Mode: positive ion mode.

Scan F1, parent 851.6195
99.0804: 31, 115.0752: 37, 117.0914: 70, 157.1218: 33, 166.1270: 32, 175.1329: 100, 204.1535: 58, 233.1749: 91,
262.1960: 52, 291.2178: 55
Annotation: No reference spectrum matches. No confident formula. Low-mass fragments fit 117.0914 C6H13O2+, 115.0752 C6H11O2+, 99.0804 C6H11O+. Retention time: 8.8 min.

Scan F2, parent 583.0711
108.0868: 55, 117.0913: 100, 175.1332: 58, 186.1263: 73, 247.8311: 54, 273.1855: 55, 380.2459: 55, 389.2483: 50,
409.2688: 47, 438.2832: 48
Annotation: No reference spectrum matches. No confident formula. Low-mass fragments fit 117.0913 C6H13O2+. Retention time: 8.8 min.

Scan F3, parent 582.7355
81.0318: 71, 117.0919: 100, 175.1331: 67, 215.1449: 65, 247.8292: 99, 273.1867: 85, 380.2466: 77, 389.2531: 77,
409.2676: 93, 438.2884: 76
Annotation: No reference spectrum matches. No confident formula. Retention time: 8.9 min.

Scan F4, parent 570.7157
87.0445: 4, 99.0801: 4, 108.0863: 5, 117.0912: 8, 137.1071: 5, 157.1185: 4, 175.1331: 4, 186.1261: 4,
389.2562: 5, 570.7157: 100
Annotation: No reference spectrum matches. No confident formula. Low-mass fragments fit 137.1071 C8H13N2+, 117.0912 C6H13O2+, 87.0445 C4H7O2+. Retention time: 8.7 min.

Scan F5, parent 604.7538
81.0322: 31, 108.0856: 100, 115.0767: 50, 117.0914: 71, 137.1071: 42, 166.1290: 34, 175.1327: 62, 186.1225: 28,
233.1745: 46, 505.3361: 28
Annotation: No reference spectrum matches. No confident formula. Low-mass fragments fit 137.1071 C8H13N2+, 117.0914 C6H13O2+. Retention time: 8.7 min.

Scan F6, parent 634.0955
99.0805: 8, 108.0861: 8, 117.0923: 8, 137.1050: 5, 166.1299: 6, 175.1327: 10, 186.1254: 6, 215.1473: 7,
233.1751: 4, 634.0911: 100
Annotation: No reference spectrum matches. No confident formula. Low-mass fragments fit 99.0805 C6H11O+. Retention time: 8.6 min.

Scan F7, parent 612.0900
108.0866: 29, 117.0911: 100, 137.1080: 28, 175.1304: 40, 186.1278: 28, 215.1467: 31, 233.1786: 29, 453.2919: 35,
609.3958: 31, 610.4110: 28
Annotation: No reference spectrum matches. No confident formula. Low-mass fragments fit 137.1080 C8H13N2+, 117.0911 C6H13O2+. Retention time: 8.7 min.

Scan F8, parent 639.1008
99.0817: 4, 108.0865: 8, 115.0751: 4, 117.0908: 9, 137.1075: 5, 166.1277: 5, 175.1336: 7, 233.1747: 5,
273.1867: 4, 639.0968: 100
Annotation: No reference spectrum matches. No confident formula. Low-mass fragments fit 137.1075 C8H13N2+, 115.0751 C6H11O2+. Retention time: 8.9 min.

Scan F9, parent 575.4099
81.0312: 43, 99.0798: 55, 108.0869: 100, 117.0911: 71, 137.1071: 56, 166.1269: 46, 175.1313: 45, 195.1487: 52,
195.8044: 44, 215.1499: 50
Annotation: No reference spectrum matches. No confident formula. Low-mass fragments fit 137.1071 C8H13N2+, 117.0911 C6H13O2+. Retention time: 8.8 min.

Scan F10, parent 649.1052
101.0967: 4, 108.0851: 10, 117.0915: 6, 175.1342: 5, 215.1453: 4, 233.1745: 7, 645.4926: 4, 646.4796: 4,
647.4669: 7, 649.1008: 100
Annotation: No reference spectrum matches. No confident formula. Low-mass fragments fit 117.0915 C6H13O2+, 101.0967 C6H13O+. Retention time: 8.6 min.

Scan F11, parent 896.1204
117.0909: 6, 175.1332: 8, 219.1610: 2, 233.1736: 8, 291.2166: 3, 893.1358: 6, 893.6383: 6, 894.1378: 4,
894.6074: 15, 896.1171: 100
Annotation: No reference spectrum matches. No confident formula. Low-mass fragments fit 117.0909 C6H13O2+. Retention time: 8.7 min.

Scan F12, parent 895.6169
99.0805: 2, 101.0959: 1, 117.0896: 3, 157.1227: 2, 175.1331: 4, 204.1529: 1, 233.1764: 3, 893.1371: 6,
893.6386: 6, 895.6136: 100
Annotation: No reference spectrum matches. No confident formula. Low-mass fragments fit 157.1227 C9H17O2+, 101.0959 C6H13O+, 99.0805 C6H11O+. Retention time: 8.7 min.

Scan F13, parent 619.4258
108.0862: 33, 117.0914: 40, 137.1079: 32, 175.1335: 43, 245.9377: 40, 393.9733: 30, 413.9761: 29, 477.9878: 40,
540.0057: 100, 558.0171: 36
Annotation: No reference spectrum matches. No confident formula. Low-mass fragments fit 137.1079 C8H13N2+, 117.0914 C6H13O2+. Retention time: 8.7 min.

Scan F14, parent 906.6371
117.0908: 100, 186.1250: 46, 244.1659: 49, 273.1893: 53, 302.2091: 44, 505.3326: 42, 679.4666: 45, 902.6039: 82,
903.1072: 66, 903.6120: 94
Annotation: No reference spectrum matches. No confident formula. Low-mass fragments fit 117.0908 C6H13O2+. Retention time: 8.7 min.

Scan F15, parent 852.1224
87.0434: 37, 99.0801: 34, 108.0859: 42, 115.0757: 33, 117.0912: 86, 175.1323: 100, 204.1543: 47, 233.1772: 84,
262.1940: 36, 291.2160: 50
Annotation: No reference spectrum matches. No confident formula. Low-mass fragments fit 117.0912 C6H13O2+, 115.0757 C6H11O2+, 87.0434 C4H7O2+. Retention time: 8.8 min.

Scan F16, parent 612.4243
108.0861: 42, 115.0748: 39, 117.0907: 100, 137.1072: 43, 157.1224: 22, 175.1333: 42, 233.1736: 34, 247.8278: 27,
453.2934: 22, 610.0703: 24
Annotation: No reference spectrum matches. No confident formula. Low-mass fragments fit 157.1224 C9H17O2+, 137.1072 C8H13N2+. Retention time: 8.7 min.

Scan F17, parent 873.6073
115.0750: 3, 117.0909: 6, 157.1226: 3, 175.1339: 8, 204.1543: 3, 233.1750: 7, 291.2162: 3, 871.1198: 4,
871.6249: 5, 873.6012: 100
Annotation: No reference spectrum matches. No confident formula. Low-mass fragments fit 157.1226 C9H17O2+, 117.0909 C6H13O2+. Retention time: 8.8 min.

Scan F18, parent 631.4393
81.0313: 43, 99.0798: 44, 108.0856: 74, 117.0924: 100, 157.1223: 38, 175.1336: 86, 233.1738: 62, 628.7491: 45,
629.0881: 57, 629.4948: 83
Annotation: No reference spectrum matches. No confident formula. Low-mass fragments fit 157.1223 C9H17O2+. Retention time: 8.8 min.

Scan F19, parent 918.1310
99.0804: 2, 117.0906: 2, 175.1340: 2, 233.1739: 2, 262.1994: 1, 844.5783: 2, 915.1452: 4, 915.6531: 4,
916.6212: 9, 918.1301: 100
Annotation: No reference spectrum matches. No confident formula. Low-mass fragments fit 99.0804 C6H11O+. Retention time: 8.7 min.

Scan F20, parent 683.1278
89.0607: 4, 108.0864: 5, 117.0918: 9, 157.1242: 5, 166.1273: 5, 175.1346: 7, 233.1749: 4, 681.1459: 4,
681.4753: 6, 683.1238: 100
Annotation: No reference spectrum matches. No confident formula. Retention time: 8.7 min.

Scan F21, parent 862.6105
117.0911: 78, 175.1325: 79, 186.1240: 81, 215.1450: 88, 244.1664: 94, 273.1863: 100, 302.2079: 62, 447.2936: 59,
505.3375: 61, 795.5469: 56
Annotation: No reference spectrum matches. No confident formula. Low-mass fragments fit 117.0911 C6H13O2+. Retention time: 8.8 min.

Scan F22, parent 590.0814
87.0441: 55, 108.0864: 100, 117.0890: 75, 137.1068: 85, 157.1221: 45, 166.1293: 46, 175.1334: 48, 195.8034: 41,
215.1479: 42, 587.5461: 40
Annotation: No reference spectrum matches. No confident formula. Low-mass fragments fit 157.1221 C9H17O2+, 137.1068 C8H13N2+, 87.0441 C4H7O2+. Retention time: 8.8 min.

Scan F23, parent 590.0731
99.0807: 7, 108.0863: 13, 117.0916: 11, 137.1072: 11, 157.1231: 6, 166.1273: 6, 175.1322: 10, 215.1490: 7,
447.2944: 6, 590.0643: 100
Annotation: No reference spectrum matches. No confident formula. Low-mass fragments fit 137.1072 C8H13N2+, 117.0916 C6H13O2+, 99.0807 C6H11O+. Retention time: 8.8 min.

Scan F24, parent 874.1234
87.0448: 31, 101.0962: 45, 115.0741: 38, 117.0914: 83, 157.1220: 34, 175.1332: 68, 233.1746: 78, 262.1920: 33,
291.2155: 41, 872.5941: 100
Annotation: Best ion formula, uncertain: C25H40N7NaO18P3S+. This scan alone may not settle the call. (p = 0.72). Retention time: 8.7 min.
Fragment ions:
175.1332: C9H19O3+
157.1220: C9H17O2+
117.0914: C6H13O2+
101.0962: C6H13O+
87.0448: C4H7O2+

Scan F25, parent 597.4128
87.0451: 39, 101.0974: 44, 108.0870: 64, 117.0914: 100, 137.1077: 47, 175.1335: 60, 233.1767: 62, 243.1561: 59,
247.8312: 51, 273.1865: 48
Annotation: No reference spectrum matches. No confident formula. Low-mass fragments fit 137.1077 C8H13N2+, 117.0914 C6H13O2+. Retention time: 8.8 min.

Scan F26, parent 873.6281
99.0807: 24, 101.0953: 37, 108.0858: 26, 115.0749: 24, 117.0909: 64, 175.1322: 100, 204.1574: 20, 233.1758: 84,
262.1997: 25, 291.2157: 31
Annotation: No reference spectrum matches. No confident formula. Low-mass fragments fit 117.0909 C6H13O2+, 99.0807 C6H11O+. Retention time: 8.7 min.

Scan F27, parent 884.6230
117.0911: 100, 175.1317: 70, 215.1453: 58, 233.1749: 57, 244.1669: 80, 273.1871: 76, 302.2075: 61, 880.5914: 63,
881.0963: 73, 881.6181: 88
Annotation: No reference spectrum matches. No confident formula. Low-mass fragments fit 117.0911 C6H13O2+. Retention time: 8.7 min.

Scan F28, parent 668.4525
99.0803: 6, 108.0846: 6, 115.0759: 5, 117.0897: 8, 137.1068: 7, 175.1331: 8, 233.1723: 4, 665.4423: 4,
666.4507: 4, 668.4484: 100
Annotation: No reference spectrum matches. No confident formula. Low-mass fragments fit 137.1068 C8H13N2+, 115.0759 C6H11O2+, 99.0803 C6H11O+. Retention time: 8.8 min.

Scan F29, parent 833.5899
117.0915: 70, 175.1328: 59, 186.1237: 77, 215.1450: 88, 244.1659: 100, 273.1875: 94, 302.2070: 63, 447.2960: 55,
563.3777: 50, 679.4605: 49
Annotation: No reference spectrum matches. No confident formula. Low-mass fragments fit 117.0915 C6H13O2+. Retention time: 8.6 min.

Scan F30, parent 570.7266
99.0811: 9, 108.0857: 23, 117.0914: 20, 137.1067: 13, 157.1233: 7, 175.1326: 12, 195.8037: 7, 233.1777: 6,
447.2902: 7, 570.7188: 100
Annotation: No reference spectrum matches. No confident formula. Low-mass fragments fit 137.1067 C8H13N2+, 117.0914 C6H13O2+, 99.0811 C6H11O+. Retention time: 8.6 min.

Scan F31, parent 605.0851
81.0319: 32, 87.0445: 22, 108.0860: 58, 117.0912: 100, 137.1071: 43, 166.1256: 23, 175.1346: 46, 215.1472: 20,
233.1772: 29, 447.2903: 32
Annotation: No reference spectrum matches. No confident formula. Low-mass fragments fit 137.1071 C8H13N2+, 117.0912 C6H13O2+, 87.0445 C4H7O2+. Retention time: 8.7 min.

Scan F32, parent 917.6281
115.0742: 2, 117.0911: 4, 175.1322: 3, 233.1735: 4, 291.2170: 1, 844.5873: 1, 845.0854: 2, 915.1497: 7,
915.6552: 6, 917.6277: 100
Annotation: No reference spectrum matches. No confident formula. Low-mass fragments fit 117.0911 C6H13O2+. Retention time: 8.7 min.

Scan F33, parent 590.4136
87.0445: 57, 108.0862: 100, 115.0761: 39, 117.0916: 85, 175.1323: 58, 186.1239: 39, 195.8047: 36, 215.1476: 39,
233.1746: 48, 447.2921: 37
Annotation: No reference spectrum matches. No confident formula. Low-mass fragments fit 117.0916 C6H13O2+, 115.0761 C6H11O2+, 87.0445 C4H7O2+. Retention time: 8.8 min.

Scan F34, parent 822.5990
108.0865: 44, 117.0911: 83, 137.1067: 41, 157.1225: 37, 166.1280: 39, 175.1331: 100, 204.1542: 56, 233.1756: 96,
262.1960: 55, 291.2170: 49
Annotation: Best ion formula, uncertain: C47H85NO8P+. This scan alone may not settle the call. (p = 0.73). Retention time: 8.7 min.
Fragment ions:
291.2170: C15H31O5+
233.1756: C12H25O4+
175.1331: C9H19O3+
157.1225: C9H17O2+
117.0911: C6H13O2+
